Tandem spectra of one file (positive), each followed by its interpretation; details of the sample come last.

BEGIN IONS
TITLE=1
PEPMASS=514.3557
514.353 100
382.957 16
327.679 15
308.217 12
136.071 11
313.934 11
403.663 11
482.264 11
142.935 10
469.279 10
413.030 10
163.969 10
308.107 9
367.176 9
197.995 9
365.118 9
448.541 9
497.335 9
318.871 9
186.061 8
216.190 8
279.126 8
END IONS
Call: Best ion formula, uncertain: C29H49NNaO5+. Another ion of the same compound would help confirm this. tR 205 s.

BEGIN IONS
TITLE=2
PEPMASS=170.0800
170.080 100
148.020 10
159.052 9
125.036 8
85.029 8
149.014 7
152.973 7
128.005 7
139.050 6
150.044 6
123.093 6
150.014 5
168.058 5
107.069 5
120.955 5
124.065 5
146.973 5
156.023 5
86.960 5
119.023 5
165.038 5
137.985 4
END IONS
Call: The ion is C8H12NO3+. A better scan would help confirm this. tR 36 s.

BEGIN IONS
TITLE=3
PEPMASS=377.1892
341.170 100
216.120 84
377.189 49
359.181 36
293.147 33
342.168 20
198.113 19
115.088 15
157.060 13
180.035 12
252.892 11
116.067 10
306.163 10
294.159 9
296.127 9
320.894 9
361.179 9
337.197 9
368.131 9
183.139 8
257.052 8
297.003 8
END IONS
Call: Losses from the precursor: H2O to 359.181, 2 H2O to 341.170. Small ions: 115.088 C5H11N2O+. Formula candidates: C20H29N2O3S+, score 0.45. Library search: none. tR 39 s.

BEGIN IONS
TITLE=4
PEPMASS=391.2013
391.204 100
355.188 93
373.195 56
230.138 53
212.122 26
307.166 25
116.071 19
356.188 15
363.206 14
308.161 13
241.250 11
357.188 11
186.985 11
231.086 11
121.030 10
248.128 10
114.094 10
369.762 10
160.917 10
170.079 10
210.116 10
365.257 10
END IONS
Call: Best ion formula, uncertain: C24H27N2O3+. tR 80 s.

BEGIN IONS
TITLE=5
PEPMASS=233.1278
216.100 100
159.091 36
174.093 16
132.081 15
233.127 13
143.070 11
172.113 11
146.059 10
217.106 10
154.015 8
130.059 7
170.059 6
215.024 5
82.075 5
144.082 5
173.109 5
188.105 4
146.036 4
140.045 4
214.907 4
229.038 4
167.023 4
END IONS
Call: The ion is C13H17N2O2+. A better scan would help confirm this. tR 162 s.

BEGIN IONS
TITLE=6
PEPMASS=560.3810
204.086 100 C8H14NO5+
138.053 26
184.070 23
186.075 21 C8H12NO4+
496.347 20 C24H50NO9+ (loss of C5H4)
126.048 14
361.114 12
542.275 11
430.022 10
544.400 9
321.184 9
141.065 9
280.159 8
445.807 8
353.199 8
238.009 8
357.120 8
392.391 8 C26H50NO+ (loss of C3H4O8)
140.072 8 C7H10NO2+
234.739 7
368.129 6
397.213 6
END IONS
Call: Best ion formula, uncertain: C29H54NO9+. (p = 0.68). tR 371 s.

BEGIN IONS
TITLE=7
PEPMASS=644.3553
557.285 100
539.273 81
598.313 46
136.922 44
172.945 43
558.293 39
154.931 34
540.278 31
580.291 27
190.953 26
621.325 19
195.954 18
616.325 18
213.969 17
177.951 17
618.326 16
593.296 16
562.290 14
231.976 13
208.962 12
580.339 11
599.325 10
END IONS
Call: Losses from the precursor: C2H4 to 616.325, C2H6O to 598.313, CH2O2 + H2O to 580.339. No confident formula. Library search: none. tR 338 s.

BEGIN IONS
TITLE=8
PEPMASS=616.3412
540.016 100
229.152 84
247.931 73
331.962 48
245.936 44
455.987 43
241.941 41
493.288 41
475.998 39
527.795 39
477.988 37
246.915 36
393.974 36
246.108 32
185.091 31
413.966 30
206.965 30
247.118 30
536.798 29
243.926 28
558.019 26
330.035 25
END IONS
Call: No confident formula. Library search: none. tR 186 s.

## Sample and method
Species: Homo sapiens
Mass spectrometer: impact
This injection: method: C18 reverse phase, ESI positive, Maxis Impact HD; clinical group: healthy; time: day 2; material: feces; extract: ethanol-water (9:1)
Project: Malawi Legume Study
Keywords: Stool, metabolomics
